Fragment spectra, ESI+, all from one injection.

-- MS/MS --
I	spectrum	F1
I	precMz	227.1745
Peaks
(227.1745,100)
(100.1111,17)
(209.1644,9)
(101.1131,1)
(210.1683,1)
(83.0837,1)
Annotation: Likely formula C12H22N2O2 ([M+H]+, ion C12H23N2O2+). A better scan would help confirm this. Confidence 0.79. Retention time: 2.4 min.
Candidates for C12H22N2O2 [M+H]+, with the chance of each: 1,8-diazacyclotetradecane-2,7-dione, O=C1CCCCC(=O)NCCCCCCN1 (13%); not listed (87%)
Assigned peaks: 227.1745 precursor; 100.1111 C6H14N+

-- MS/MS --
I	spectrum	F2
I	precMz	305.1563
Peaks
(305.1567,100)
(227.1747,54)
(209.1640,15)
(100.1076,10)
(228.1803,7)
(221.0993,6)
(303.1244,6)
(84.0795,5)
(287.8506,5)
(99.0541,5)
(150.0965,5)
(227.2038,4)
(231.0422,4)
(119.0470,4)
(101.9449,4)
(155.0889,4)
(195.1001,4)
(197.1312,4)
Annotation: Fragments with one fitting formula: 99.0541 C4H7N2O+, 84.0795 C5H10N+. Retention time: 2.4 min.

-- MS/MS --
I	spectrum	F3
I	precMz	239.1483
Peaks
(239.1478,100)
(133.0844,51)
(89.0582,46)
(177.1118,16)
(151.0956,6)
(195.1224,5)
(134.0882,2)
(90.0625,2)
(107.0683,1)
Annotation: Tentatively pentaethylene glycol, OCCOCCOCCOCCOCCO (C10H22O6, [M+H]+). The call may need more than this one scan. Confidence 0.64. Retention time: 2.5 min.
Candidates for C10H22O6 [M+H]+, with the chance of each: pentaethylene glycol, OCCOCCOCCOCCOCCO (64%); not listed (36%)
Assigned peaks: 239.1478 precursor; 177.1118 C8H17O4+; 151.0956 C6H15O4+; 133.0844 C6H13O3+; 89.0582 C4H9O2+

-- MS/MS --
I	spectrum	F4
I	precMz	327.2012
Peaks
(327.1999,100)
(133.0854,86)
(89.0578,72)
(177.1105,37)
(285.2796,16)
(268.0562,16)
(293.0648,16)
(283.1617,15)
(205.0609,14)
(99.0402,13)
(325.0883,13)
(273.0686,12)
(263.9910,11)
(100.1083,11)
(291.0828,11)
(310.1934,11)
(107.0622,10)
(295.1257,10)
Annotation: Tentatively heptaethylene glycol, OCCOCCOCCOCCOCCOCCOCCO (C14H30O8, [M+H]+). Much of the strong signal is not assigned to this ion. Retention time: 2.5 min.

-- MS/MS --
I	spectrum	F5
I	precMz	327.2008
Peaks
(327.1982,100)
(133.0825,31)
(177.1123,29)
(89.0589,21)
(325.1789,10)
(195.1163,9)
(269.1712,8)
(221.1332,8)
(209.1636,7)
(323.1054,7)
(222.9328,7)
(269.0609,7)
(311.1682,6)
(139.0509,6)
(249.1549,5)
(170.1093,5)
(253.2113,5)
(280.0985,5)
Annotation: Ion formula probably C14H31O8+. Retention time: 2.5 min.

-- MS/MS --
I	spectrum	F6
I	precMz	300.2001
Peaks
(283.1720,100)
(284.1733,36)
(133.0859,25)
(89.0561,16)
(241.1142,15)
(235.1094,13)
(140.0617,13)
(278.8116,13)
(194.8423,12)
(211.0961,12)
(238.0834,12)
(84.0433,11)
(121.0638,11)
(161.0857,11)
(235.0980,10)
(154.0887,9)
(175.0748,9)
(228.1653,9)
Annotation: Losses from the precursor: NH3 to 283.1720. Fragments with one fitting formula: 84.0433 C4H6NO+. Retention time: 2.5 min.

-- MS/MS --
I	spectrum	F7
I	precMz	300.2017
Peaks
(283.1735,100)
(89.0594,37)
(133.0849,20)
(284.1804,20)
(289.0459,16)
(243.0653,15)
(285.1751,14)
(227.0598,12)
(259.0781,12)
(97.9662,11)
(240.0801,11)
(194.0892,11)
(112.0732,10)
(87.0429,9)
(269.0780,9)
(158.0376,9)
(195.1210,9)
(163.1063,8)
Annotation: Losses from the precursor: NH3 to 283.1735. Ranked ion formulas (unconfirmed): C13H26N5O3+ (42% of fragment height). If right, neutral C13H25N5O3, [M+H]+. If C13H26N5O3+: fragments: 283.1735 C13H23N4O3+, 163.1063 C6H15N2O3+, 87.0429 C4H7O2+. Retention time: 2.5 min.

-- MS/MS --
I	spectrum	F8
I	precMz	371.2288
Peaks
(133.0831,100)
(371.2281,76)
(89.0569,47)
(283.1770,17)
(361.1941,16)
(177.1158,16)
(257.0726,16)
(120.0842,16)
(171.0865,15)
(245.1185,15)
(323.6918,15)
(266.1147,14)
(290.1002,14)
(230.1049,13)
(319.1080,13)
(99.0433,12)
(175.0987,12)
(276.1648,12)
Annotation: Fragments with one fitting formula: 171.0865 C6H11N4O2+, 99.0433 C5H7O2+. Retention time: 2.5 min.

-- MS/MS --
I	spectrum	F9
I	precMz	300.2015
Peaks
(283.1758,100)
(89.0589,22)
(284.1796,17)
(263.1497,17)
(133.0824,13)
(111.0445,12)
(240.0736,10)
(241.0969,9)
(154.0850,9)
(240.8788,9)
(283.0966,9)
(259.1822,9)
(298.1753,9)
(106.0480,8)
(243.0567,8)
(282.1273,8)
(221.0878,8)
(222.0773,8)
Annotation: Ion formula probably C12H30NO7+. This ion alone may not settle the call. Retention time: 2.5 min.

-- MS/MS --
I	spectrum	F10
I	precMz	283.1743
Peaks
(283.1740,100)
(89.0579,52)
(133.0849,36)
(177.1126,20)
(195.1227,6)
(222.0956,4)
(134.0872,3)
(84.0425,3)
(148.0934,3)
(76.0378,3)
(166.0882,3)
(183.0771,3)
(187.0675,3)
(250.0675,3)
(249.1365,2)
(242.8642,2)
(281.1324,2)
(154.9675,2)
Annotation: Composition C12H27O7+; not identified further. A better scan would help confirm this. Retention time: 2.5 min.

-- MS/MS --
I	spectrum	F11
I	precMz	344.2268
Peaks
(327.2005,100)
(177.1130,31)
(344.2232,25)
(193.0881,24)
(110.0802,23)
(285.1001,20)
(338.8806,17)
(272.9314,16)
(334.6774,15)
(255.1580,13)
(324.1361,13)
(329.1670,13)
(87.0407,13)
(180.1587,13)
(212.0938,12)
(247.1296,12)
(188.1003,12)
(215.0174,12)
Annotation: Ion formula probably C14H34NO8+. Retention time: 2.6 min.

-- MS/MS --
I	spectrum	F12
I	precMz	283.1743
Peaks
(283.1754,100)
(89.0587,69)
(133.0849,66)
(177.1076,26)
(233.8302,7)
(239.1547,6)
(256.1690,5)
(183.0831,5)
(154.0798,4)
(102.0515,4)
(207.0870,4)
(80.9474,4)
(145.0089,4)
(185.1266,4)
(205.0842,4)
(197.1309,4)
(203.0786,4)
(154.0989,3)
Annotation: Fragments with one fitting formula: 133.0849 C6H13O3+, 89.0587 C4H9O2+. Retention time: 2.6 min.

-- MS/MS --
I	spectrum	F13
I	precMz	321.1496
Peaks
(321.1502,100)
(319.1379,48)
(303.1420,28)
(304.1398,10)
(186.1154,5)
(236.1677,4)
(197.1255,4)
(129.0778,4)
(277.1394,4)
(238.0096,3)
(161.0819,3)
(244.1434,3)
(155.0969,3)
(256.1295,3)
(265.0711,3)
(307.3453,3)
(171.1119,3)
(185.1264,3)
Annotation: Unknown. Retention time: 2.6 min.

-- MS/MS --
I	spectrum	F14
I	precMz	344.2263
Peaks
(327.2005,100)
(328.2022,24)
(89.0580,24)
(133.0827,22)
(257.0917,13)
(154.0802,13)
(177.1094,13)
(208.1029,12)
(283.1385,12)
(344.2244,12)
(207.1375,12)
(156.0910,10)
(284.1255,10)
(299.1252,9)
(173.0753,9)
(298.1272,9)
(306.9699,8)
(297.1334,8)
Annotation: Ion formula probably C14H34NO8+. The call may need more than this one scan. Retention time: 2.6 min.

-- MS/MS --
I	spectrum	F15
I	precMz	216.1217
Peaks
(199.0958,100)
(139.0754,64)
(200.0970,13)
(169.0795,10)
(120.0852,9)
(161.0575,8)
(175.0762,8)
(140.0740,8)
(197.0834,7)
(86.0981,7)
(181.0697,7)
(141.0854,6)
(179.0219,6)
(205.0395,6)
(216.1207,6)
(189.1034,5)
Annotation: Ion formula probably C10H18NO4+. This ion alone may not settle the call. Confidence 0.56. Retention time: 2.6 min.
Assigned peaks: 216.1207 precursor; 199.0958 C10H15O4+

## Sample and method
Organism listed for the study: Sediment community
MS platform: maXis
Study design: Standards and controls accompanying a study of the metabolome of Belizean sediment. The runs include pure compound standards, a resin blank and sediment extracts made with different solvents.
Sample metadata: material: sediment extract; method: maXis; extract: methanol
Title: Standards and Controls Relating to Belizean Sediment Metabolome Analysis
